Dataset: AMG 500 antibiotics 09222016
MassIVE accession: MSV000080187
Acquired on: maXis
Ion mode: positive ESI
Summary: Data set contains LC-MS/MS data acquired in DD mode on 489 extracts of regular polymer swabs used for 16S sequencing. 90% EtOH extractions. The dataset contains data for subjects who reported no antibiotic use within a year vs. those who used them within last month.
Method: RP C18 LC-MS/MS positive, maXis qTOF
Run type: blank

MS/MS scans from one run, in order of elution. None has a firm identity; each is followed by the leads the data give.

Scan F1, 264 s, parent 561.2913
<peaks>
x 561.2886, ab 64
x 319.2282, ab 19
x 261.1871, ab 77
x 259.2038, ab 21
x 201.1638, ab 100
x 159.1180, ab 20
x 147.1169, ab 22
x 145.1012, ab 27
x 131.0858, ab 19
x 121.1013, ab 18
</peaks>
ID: By mass alone: 147.1169 C11H15+, 145.1012 C11H13+, 131.0858 C10H11+, 121.1013 C9H13+.

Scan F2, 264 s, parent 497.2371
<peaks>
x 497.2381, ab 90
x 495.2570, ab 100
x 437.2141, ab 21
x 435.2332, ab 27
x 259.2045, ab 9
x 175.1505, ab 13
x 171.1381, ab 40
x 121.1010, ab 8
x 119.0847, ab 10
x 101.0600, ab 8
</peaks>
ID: Neutral losses: C2H4O2 to 437.2141. By mass alone: 121.1010 C9H13+.

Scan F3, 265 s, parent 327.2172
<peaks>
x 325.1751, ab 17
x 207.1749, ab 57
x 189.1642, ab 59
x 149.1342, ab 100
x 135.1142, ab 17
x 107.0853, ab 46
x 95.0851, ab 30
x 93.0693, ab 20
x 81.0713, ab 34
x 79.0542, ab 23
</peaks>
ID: Ion C18H31O5+, likely [M+H]+ of C18H30O5; structure open. Estimated probability 0.72.
Peak assignments: 79.0542 = C6H7+ | 93.0693 = C7H9+ | 95.0851 = C7H11+ | 107.0853 = C8H11+ | 189.1642 = C14H21+ | 207.1749 = C14H23O+

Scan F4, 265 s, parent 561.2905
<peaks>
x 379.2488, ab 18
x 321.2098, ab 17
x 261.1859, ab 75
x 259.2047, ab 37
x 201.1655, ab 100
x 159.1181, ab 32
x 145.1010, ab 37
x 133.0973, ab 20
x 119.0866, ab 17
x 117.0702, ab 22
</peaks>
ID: By mass alone: 145.1010 C11H13+, 117.0702 C9H9+.

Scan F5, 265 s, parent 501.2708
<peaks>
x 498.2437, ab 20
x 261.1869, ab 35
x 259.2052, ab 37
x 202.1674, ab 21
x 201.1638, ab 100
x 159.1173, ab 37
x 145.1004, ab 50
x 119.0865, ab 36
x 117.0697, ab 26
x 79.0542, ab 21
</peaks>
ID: Ion C25H41O10+, likely [M+H]+ of C25H40O10; structure open. A better scan would help confirm this. Estimated probability 0.74.
Peak assignments: 79.0542 = C6H7+ | 117.0697 = C9H9+ | 119.0865 = C9H11+ | 145.1004 = C11H13+ | 159.1173 = C12H15+ | 201.1638 = C15H21+ | 259.2052 = C18H27O+

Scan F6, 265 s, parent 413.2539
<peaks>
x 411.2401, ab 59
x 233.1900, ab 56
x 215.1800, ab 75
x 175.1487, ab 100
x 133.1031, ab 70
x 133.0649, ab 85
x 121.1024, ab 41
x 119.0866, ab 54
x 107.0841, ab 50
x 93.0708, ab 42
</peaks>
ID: Tentative composition C22H37O7+. A better scan would help confirm this. Estimated probability 0.89.
Peak assignments: 93.0708 = C7H9+ | 119.0866 = C9H11+ | 133.0649 = C9H9O+ | 175.1487 = C13H19+ | 215.1800 = C16H23+ | 233.1900 = C16H25O+

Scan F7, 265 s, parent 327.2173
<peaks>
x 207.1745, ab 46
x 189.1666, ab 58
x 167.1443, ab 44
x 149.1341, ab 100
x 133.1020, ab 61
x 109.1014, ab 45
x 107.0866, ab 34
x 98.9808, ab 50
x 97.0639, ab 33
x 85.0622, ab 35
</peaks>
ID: Tentative composition C18H31O5+. Much of the strong signal is not assigned to this ion.

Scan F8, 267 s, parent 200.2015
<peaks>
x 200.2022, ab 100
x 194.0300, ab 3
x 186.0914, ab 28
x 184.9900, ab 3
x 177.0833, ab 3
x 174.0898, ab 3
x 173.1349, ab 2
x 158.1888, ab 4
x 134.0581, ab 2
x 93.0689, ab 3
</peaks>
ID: Composition C12H26NO+; not identified further. A better scan would help confirm this.

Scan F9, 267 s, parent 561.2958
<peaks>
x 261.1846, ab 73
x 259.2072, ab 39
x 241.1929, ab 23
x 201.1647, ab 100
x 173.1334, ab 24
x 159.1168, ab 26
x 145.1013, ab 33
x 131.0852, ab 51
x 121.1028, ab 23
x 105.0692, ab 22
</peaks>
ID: By mass alone: 173.1334 C13H17+, 159.1168 C12H15+, 145.1013 C11H13+, 131.0852 C10H11+, 105.0692 C8H9+.

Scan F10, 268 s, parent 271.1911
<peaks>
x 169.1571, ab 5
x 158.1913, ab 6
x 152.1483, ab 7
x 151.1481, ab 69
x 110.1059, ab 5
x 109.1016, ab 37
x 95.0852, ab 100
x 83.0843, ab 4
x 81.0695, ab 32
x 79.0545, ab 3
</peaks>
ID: Ion C15H27O4+, likely [M+H]+ of C15H26O4; structure open. Estimated probability 0.88.
Peak assignments: 81.0695 = C6H9+ | 95.0852 = C7H11+ | 109.1016 = C8H13+ | 151.1481 = C11H19+

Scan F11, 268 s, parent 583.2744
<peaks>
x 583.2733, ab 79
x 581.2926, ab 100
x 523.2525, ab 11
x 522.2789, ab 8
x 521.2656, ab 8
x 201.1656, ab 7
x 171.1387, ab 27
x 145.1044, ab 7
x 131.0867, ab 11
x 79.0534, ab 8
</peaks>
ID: Tentative composition C27H44NaO12+. A better scan would help confirm this.

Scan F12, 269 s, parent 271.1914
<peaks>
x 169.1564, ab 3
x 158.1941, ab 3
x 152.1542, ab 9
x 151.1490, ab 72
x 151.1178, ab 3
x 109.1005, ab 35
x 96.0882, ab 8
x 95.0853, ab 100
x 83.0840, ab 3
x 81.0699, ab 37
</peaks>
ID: Ion C15H27O4+, likely [M+H]+ of C15H26O4; structure open. Estimated probability 0.88.
Peak assignments: 81.0699 = C6H9+ | 95.0853 = C7H11+ | 109.1005 = C8H13+ | 151.1490 = C11H19+

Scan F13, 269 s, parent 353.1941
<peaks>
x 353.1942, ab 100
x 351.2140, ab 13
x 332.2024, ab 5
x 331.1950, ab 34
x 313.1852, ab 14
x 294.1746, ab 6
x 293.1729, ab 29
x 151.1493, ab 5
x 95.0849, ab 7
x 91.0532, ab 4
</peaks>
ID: Tentative composition C17H30NaO6+.

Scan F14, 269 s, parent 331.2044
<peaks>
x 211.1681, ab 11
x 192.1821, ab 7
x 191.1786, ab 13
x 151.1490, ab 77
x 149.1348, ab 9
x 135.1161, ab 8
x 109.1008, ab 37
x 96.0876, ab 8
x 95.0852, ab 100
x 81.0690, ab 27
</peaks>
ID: Tentative composition C17H32O4P+. Estimated probability 0.51.
Peak assignments: 81.0690 = C6H9+ | 95.0852 = C7H11+ | 109.1008 = C8H13+ | 135.1161 = C10H15+ | 151.1490 = C11H19+ | 191.1786 = C14H23+

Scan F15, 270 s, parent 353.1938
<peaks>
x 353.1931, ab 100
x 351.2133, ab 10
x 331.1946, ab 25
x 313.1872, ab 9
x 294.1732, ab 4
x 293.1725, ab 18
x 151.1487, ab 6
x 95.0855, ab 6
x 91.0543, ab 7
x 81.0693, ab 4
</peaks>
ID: Tentative composition C17H30NaO6+.

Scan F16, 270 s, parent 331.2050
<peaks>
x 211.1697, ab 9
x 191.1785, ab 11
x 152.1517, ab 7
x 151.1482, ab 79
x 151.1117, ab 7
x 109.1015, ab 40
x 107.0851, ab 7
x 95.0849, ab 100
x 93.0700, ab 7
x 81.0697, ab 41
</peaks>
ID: Tentative composition C17H32O4P+. Estimated probability 0.51.
Peak assignments: 81.0697 = C6H9+ | 93.0700 = C7H9+ | 95.0849 = C7H11+ | 107.0851 = C8H11+ | 109.1015 = C8H13+ | 151.1117 = C10H15O+ | 151.1482 = C11H19+ | 191.1785 = C14H23+

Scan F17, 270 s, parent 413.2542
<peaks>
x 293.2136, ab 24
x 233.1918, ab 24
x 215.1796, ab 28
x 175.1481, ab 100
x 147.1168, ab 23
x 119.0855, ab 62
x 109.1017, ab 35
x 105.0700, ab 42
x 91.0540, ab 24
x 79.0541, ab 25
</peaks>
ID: Ion C22H37O7+, likely [M+H]+ of C22H36O7; structure open. Estimated probability 0.79.
Peak assignments: 79.0541 = C6H7+ | 91.0540 = C7H7+ | 105.0700 = C8H9+ | 109.1017 = C8H13+ | 119.0855 = C9H11+ | 147.1168 = C11H15+ | 175.1481 = C13H19+ | 215.1796 = C16H23+

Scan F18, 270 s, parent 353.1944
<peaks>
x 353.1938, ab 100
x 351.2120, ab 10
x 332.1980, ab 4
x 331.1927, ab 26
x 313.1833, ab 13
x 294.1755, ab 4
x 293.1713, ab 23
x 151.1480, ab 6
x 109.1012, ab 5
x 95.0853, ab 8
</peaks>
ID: Tentative composition C17H30NaO6+. A better scan would help confirm this.

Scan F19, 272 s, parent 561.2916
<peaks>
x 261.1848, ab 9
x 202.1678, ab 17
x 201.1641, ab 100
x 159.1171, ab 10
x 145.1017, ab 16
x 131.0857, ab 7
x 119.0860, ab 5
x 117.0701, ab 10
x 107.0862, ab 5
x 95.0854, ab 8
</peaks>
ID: By mass alone: 159.1171 C12H15+, 145.1017 C11H13+, 131.0857 C10H11+, 117.0701 C9H9+, 95.0854 C7H11+.

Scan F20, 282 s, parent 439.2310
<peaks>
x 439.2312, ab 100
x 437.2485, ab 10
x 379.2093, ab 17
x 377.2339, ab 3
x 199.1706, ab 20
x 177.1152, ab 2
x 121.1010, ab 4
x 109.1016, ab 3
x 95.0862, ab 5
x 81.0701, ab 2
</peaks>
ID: Ion C21H36NaO8+, likely [M+Na]+ of C21H36O8; structure open. A better scan would help confirm this. Estimated probability 0.75.
Peak assignments: 81.0701 = C6H9+ | 95.0862 = C7H11+ | 109.1016 = C8H13+ | 121.1010 = C9H13+ | 199.1706 = C12H23O2+ | 379.2093 = C19H32NaO6+ (loss of C2H4O2) | 439.2312 = precursor

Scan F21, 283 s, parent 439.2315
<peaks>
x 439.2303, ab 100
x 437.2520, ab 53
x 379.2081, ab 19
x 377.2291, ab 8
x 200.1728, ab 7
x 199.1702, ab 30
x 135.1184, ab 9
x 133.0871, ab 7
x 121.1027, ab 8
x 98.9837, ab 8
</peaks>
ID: Composition C21H36NaO8+; not identified further. A better scan would help confirm this.

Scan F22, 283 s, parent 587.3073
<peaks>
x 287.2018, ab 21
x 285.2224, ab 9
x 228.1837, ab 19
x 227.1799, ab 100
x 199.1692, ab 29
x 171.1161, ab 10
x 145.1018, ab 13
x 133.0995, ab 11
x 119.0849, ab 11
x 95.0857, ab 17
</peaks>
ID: Composition C29H47O12+; not identified further. A better scan would help confirm this. Estimated probability 0.91.
Peak assignments: 95.0857 = C7H11+ | 119.0849 = C9H11+ | 145.1018 = C11H13+ | 171.1161 = C13H15+ | 199.1692 = C12H23O2+ | 227.1799 = C17H23+ | 285.2224 = C20H29O+ | 287.2018 = C19H27O2+

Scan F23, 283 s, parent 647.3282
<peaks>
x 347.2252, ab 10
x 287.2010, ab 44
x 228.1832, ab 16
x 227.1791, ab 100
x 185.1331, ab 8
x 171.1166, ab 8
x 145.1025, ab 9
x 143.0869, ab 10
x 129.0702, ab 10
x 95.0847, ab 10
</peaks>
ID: Tentative composition C31H51O14+. Another ion of the same compound would help confirm this. Estimated probability 0.51.
Peak assignments: 95.0847 = C7H11+ | 129.0702 = C10H9+ | 171.1166 = C13H15+ | 185.1331 = C14H17+ | 227.1791 = C17H23+ | 287.2010 = C19H27O2+

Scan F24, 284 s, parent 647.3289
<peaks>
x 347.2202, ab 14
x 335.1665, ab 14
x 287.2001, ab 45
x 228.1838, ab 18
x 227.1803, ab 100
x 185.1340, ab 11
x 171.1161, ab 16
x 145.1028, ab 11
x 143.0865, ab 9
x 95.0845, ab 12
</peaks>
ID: By mass alone: 143.0865 C11H11+.

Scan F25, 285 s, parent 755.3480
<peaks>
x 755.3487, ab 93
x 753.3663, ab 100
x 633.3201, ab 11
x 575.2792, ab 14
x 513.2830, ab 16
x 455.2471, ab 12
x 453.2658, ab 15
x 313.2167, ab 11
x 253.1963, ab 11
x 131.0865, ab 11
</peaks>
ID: By mass alone: 131.0865 C10H11+.

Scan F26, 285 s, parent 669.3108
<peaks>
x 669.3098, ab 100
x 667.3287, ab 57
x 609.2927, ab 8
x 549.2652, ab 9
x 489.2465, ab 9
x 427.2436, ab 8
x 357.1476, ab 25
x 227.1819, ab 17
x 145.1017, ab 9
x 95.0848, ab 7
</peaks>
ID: Tentative composition C31H50NaO14+. A better scan would help confirm this.

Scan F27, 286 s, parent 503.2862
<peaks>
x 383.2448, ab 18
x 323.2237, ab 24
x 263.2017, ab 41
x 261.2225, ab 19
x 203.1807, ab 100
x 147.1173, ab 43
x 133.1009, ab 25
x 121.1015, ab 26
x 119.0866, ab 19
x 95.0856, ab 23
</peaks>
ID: Tentative composition C25H43O10+. Another ion of the same compound would help confirm this. Estimated probability 0.86.
Peak assignments: 95.0856 = C7H11+ | 119.0866 = C9H11+ | 121.1015 = C9H13+ | 133.1009 = C10H13+ | 147.1173 = C11H15+ | 203.1807 = C15H23+ | 261.2225 = C18H29O+ | 263.2017 = C17H27O2+ | 323.2237 = C19H31O4+ | 383.2448 = C21H35O6+

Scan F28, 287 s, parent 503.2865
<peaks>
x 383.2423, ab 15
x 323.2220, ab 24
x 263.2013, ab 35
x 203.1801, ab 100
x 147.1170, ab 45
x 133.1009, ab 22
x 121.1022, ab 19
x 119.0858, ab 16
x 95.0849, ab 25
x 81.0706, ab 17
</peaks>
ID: Tentative composition C25H43O10+. Another ion of the same compound would help confirm this. Estimated probability 0.83.
Peak assignments: 81.0706 = C6H9+ | 95.0849 = C7H11+ | 119.0858 = C9H11+ | 121.1022 = C9H13+ | 133.1009 = C10H13+ | 147.1170 = C11H15+ | 203.1801 = C15H23+ | 263.2013 = C17H27O2+ | 323.2220 = C19H31O4+ | 383.2423 = C21H35O6+

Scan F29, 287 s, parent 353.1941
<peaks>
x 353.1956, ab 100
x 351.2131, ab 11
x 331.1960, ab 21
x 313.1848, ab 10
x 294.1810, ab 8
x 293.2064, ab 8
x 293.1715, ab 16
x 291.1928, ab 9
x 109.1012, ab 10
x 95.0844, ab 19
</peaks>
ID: Neutral losses: C2H4O2 to 293.1715. By mass alone: 109.1012 C8H13+.

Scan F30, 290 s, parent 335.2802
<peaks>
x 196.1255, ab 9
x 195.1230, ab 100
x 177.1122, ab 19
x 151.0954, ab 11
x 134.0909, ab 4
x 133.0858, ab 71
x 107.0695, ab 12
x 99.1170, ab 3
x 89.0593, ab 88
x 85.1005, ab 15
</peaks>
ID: Tentatively 2-[2-[2-(2-decoxyethoxy)ethoxy]ethoxy]ethanol, CCCCCCCCCCOCCOCCOCCOCCO or a related isomer (C18H38O5, [M+H]+). Estimated probability 0.56.
Peak assignments: 85.1005 = C6H13+ | 107.0695 = C4H11O3+ | 195.1230 = C8H19O5+
Chance of each structure for C18H38O5 [M+H]+: 2-[2-[2-(2-decoxyethoxy)ethoxy]ethoxy]ethanol, CCCCCCCCCCOCCOCCOCCOCCO 0.56 | 2-[2-[2-[2-(3-methylnonoxy)ethoxy]ethoxy]ethoxy]ethanol, CCCCCCC(C)CCOCCOCCOCCOCCO 0.06 | 2-[2-[2-[2-(2-methylnonoxy)ethoxy]ethoxy]ethoxy]ethanol, CCCCCCCC(C)COCCOCCOCCOCCO 0.03 | none of these 0.35

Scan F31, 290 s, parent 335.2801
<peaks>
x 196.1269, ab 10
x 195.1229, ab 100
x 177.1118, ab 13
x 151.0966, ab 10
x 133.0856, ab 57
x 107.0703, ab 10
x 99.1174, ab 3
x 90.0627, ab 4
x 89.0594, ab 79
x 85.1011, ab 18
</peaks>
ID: Tentatively 2-[2-[2-(2-decoxyethoxy)ethoxy]ethoxy]ethanol, CCCCCCCCCCOCCOCCOCCOCCO or a related isomer (C18H38O5, [M+H]+). Estimated probability 0.56.
Peak assignments: 85.1011 = C6H13+ | 107.0703 = C4H11O3+ | 151.0966 = C6H15O4+ | 195.1229 = C8H19O5+
Chance of each structure for C18H38O5 [M+H]+: 2-[2-[2-(2-decoxyethoxy)ethoxy]ethoxy]ethanol, CCCCCCCCCCOCCOCCOCCOCCO 0.56 | 2-[2-[2-[2-(3-methylnonoxy)ethoxy]ethoxy]ethoxy]ethanol, CCCCCCC(C)CCOCCOCCOCCOCCO 0.06 | 2-[2-[2-[2-(2-methylnonoxy)ethoxy]ethoxy]ethoxy]ethanol, CCCCCCCC(C)COCCOCCOCCOCCO 0.03 | none of these 0.35

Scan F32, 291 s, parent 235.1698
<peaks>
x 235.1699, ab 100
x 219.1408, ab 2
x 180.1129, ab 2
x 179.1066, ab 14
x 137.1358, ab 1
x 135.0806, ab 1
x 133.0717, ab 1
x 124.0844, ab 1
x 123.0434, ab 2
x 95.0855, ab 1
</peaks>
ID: Likely 3,5-Ditert-butyl-4-hydroxybenzaldehyde, CC(C)(C)c1cc(C=O)cc(C(C)(C)C)c1O (C15H22O2, [M+H]+). A better scan would help confirm this. Estimated probability 0.74.
Peak assignments: 95.0855 = C7H11+ | 123.0434 = C7H7O2+ | 135.0806 = C9H11O+ | 179.1066 = C11H15O2+ (*c1cc(C=O)cc(C(C)(C)C)c1O) | 235.1699 = precursor
Chance of each structure for C15H22O2 [M+H]+: 3,5-Ditert-butyl-4-hydroxybenzaldehyde, CC(C)(C)c1cc(C=O)cc(C(C)(C)C)c1O 0.74 | 3,5-Di-tert-butylsalicylaldehyde, CC(C)(C)c1cc(C=O)c(O)c(C(C)(C)C)c1 0.11 | none of these 0.15

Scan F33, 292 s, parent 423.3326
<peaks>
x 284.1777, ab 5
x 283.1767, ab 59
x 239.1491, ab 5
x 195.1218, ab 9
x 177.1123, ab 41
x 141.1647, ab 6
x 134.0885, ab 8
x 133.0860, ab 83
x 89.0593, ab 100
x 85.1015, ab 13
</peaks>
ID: Tentatively CCCCCCCCCCOCCOCCOCCOCCOCCOCCO or a related isomer (C22H46O7, [M+H]+). Likely class: Organooxygen compounds. Estimated probability 0.63.
Peak assignments: 85.1015 = C6H13+ | 89.0593 = C4H9O2+ | 133.0860 = C6H13O3+ | 141.1647 = C10H21+ | 177.1123 = C8H17O4+ | 195.1218 = C8H19O5+ | 239.1491 = C10H23O6+ | 283.1767 = C12H27O7+
Chance of each structure for C22H46O7 [M+H]+: CCCCCCCCCCOCCOCCOCCOCCOCCOCCO 0.63 | CCCCCC(CCC)COCCOCCOCCOCCOCCOCCO 0.05 | none of these 0.32

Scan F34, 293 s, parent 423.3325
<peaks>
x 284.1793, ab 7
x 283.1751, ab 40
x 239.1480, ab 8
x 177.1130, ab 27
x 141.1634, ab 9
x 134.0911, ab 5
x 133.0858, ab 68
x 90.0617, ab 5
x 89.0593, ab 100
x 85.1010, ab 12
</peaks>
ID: Tentatively CCCCCCCCCCOCCOCCOCCOCCOCCOCCO or a related isomer (C22H46O7, [M+H]+). Likely class: Organooxygen compounds. Estimated probability 0.63.
Peak assignments: 85.1010 = C6H13+ | 89.0593 = C4H9O2+ | 133.0858 = C6H13O3+ | 141.1634 = C10H21+ | 177.1130 = C8H17O4+ | 239.1480 = C10H23O6+ | 283.1751 = C12H27O7+
Chance of each structure for C22H46O7 [M+H]+: CCCCCCCCCCOCCOCCOCCOCCOCCOCCO 0.63 | CCCCCC(CCC)COCCOCCOCCOCCOCCOCCO 0.05 | none of these 0.32
